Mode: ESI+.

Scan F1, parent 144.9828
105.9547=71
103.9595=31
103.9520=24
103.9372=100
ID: Ion formula probably C5H2N2NaS+. This scan alone may not settle the call. Some main peaks are unassigned, so the spectrum may be mixed. RT = 822 s Collision energy 20.

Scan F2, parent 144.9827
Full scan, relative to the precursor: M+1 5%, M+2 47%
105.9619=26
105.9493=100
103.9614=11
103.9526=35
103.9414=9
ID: Ion formula probably C5H2N2NaS+. This scan alone may not settle the call. Some main peaks are unassigned, so the spectrum may be mixed. RT = 823 s Collision energy 20.

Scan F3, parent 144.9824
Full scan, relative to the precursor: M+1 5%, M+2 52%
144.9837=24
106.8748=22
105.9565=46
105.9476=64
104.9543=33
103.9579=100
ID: Ion formula probably C5H2N2NaS+. This scan alone may not settle the call. Some main peaks are unassigned, so the spectrum may be mixed. RT = 823 s Collision energy 20.

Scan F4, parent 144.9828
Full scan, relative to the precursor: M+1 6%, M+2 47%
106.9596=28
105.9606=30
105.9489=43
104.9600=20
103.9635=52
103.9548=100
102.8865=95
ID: Reads as inorganic or metal-containing ion. RT = 824 s Collision energy 20.

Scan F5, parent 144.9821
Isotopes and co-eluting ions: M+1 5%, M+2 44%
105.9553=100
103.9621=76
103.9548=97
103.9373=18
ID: Ion formula probably C5H2N2NaS+. This scan alone may not settle the call. Some main peaks are unassigned, so the spectrum may be mixed. RT = 825 s Collision energy 20.

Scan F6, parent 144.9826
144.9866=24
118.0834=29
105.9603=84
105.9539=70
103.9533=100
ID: Ion formula probably C5H2N2NaS+. This scan alone may not settle the call. Some main peaks are unassigned, so the spectrum may be mixed. RT = 825 s Collision energy 20.

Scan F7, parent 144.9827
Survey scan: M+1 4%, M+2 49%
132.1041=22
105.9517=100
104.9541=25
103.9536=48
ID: Ion formula probably C5H2N2NaS+. This scan alone may not settle the call. Some main peaks are unassigned, so the spectrum may be mixed. RT = 826 s Collision energy 20.

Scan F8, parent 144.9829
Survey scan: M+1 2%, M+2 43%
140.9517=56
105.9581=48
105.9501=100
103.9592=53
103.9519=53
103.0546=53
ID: Reads as inorganic or metal-containing ion. RT = 827 s Collision energy 20.

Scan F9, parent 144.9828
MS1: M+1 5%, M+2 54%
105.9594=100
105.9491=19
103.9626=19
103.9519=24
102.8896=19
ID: Ion formula probably C5H2N2NaS+. This scan alone may not settle the call. Some main peaks are unassigned, so the spectrum may be mixed. RT = 828 s Collision energy 20.

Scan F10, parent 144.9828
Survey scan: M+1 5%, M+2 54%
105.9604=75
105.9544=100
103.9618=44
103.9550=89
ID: Ion formula probably C5H2N2NaS+. This scan alone may not settle the call. Some main peaks are unassigned, so the spectrum may be mixed. RT = 828 s Collision energy 20.

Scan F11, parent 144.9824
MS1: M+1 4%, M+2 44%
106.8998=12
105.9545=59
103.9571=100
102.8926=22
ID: Ion formula probably C5H2N2NaS+. This scan alone may not settle the call. Some main peaks are unassigned, so the spectrum may be mixed. RT = 829 s Collision energy 20.

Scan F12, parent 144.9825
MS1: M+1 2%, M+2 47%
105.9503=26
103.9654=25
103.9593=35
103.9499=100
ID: Ion formula probably C5H2N2NaS+. This scan alone may not settle the call. Some main peaks are unassigned, so the spectrum may be mixed. RT = 830 s Collision energy 20.

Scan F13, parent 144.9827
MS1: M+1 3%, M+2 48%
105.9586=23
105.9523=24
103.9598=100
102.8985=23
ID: Ion formula probably C5H2N2NaS+. This scan alone may not settle the call. Some main peaks are unassigned, so the spectrum may be mixed. RT = 832 s Collision energy 20.

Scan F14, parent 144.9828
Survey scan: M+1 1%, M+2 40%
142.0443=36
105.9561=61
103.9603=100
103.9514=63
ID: Reads as inorganic or metal-containing ion. RT = 832 s Collision energy 20.

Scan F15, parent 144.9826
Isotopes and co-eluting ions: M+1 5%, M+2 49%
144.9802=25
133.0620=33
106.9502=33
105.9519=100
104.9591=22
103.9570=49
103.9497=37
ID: Ion formula probably C5H2N2NaS+. This scan alone may not settle the call. Some main peaks are unassigned, so the spectrum may be mixed. RT = 833 s Collision energy 20.

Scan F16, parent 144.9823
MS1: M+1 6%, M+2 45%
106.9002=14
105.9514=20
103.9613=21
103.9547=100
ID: Ion formula probably C5H2N2NaS+. This scan alone may not settle the call. Some main peaks are unassigned, so the spectrum may be mixed. RT = 834 s Collision energy 20.

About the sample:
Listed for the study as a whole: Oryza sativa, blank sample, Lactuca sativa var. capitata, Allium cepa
MS platform: Waters Xevo G2 Q-Tof
Sample: organism: Brassica napus; tissue: seed
Dataset: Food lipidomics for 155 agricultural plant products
